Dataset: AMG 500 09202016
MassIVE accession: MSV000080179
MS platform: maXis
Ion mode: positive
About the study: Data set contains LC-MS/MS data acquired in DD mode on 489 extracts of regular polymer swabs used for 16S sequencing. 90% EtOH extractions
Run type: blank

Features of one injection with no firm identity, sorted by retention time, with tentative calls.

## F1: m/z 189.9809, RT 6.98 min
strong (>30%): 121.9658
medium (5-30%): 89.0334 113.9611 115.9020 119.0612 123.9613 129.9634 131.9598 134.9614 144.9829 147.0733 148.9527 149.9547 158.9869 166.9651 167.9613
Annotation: Reads as inorganic or metal-containing ion. (p = 0.80)

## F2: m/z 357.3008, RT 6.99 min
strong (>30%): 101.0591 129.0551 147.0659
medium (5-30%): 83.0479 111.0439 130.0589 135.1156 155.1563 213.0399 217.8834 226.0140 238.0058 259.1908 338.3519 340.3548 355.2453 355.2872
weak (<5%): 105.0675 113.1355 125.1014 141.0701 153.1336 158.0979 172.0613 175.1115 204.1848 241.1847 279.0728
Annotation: Fragment formulas: 259.1908 C14H27O4+, 147.0659 C6H11O4+, 135.1156 C10H15+, 129.0551 C6H9O3+, 111.0439 C6H7O2+, 101.0591 C5H9O2+. Ion C21H41O4+, likely [M+H]+ of C21H40O4; structure open. Likely class: Fatty Acyls. (p = 0.89)

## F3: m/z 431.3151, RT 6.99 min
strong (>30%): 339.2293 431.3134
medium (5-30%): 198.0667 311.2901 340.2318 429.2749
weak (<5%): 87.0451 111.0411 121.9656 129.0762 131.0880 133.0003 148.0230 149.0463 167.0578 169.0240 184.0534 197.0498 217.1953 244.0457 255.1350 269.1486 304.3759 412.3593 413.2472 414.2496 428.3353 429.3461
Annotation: Tentative composition C27H43O4+.

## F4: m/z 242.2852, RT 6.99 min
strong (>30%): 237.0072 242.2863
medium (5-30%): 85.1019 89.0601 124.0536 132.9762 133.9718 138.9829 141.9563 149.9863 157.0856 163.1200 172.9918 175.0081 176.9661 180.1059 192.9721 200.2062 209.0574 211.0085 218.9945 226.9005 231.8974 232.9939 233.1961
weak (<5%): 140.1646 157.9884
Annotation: Not annotated.

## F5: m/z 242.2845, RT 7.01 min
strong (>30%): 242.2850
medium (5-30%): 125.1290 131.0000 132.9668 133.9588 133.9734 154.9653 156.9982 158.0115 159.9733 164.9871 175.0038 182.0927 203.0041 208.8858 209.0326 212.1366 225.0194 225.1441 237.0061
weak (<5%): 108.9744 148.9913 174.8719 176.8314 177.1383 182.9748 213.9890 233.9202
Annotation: Tentative composition C16H36N+.

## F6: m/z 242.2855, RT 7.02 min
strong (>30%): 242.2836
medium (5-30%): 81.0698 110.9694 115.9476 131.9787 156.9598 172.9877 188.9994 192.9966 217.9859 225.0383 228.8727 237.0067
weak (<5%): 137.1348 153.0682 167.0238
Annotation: Tentative composition C16H36N+. This scan alone may not settle the call.

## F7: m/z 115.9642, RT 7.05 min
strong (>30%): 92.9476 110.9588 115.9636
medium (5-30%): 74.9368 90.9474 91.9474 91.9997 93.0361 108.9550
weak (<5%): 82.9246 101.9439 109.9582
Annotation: Reads as nickel adduct ion (NiC2H4NO+). (p = 0.61)

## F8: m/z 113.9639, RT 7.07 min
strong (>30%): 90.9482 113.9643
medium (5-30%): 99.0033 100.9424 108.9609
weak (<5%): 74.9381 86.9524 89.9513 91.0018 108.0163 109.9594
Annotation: Reads as inorganic or metal-containing ion. (p = 0.80)

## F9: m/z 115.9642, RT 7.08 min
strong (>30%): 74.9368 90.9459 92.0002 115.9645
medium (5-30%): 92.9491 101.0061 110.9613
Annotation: Reads as inorganic or metal-containing ion. (p = 0.80)

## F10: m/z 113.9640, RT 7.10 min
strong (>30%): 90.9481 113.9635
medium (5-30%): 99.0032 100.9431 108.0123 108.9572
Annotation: Reads as inorganic or metal-containing ion. (p = 0.80)

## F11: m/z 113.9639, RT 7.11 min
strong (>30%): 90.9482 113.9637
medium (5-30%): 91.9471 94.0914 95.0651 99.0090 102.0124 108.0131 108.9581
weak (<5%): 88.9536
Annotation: Reads as inorganic or metal-containing ion. (p = 0.80)

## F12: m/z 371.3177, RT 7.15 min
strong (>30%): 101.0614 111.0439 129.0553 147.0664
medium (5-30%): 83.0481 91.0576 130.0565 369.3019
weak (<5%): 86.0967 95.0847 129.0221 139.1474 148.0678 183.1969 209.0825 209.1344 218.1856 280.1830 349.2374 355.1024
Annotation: Ion C22H43O4+, likely [M+H]+ of C22H42O4; structure open. Likely class: Fatty Acyls. This scan alone may not settle the call. (p = 0.89).
Ranked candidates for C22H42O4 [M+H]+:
  2-(2-hydroxyethoxy)ethyl (Z)-octadec-9-enoate, CCCCCCCCC=CCCCCCCCC(=O)OCCOCCO, p=45%
  none of these, p=55%

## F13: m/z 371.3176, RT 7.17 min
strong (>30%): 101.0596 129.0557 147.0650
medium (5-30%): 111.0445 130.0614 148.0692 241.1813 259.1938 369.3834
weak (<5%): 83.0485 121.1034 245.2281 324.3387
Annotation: Fragment formulas: 147.0650 C6H11O4+, 111.0445 C6H7O2+, 101.0596 C5H9O2+, 83.0485 C5H7O+. Likely Di(2-ethylhexyl) adipate, CCCCC(CC)COC(=O)CCCCC(=O)OCC(CC)CCCC (C22H42O4, [M+H]+). Likely class: Fatty Acyls. (p = 0.83).
Ranked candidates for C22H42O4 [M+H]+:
  Di(2-ethylhexyl) adipate, CCCCC(CC)COC(=O)CCCCC(=O)OCC(CC)CCCC, p=83%
  none of these, p=17%

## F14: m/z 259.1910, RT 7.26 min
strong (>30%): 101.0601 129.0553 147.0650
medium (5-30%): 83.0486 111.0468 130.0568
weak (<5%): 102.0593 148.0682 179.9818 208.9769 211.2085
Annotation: Likely dibutyladipate, CCCCOC(=O)CCCCC(=O)OCCCC (C14H26O4, [M+H]+). (p = 0.74).
Ranked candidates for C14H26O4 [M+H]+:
  dibutyladipate, CCCCOC(=O)CCCCC(=O)OCCCC, p=74%
  Diisobutyl adipate, CC(C)COC(=O)CCCCC(=O)OCC(C)C, p=6%
  none of these, p=20%

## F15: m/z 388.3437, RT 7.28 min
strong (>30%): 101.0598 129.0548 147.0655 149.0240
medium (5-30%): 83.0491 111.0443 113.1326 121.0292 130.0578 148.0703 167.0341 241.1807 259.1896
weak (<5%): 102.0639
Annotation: Tentatively Di(2-ethylhexyl) adipate, CCCCC(CC)COC(=O)CCCCC(=O)OCC(CC)CCCC (C22H42O4, [M+NH4]+). Likely class: Fatty Acyls. (p = 0.59).
Ranked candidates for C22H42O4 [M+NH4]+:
  Di(2-ethylhexyl) adipate, CCCCC(CC)COC(=O)CCCCC(=O)OCC(CC)CCCC, p=59%
  Dioctyl adipate, CCCCCCCCOC(=O)CCCCC(=O)OCCCCCCCC, p=16%
  dioctan-2-yl hexanedioate, CCCCCCC(C)OC(=O)CCCCC(=O)OC(C)CCCCCC, p=4%
  none of these, p=21%

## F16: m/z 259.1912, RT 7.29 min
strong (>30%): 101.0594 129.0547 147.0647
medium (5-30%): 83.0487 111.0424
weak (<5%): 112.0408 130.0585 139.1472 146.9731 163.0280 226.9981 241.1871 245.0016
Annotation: Likely dibutyladipate, CCCCOC(=O)CCCCC(=O)OCCCC (C14H26O4, [M+H]+). Likely class: Fatty Acyls. (p = 0.74).
Ranked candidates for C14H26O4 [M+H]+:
  dibutyladipate, CCCCOC(=O)CCCCC(=O)OCCCC, p=74%
  Diisobutyl adipate, CC(C)COC(=O)CCCCC(=O)OCC(C)C, p=6%
  none of these, p=20%

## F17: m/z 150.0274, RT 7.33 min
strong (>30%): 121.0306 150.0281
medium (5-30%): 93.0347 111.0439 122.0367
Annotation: Tentative composition C8H5O3+. The selected precursor is its M+1 isotope peak.

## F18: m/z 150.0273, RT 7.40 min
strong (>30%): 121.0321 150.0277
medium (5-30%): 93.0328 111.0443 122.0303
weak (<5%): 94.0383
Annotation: Tentative composition C8H5O3+. The selected precursor is its M+1 isotope peak.

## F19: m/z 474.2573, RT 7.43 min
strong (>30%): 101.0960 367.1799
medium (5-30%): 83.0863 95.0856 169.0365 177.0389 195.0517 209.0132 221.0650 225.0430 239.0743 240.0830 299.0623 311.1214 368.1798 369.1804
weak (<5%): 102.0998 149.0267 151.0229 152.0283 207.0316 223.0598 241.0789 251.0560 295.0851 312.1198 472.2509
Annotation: No annotation.
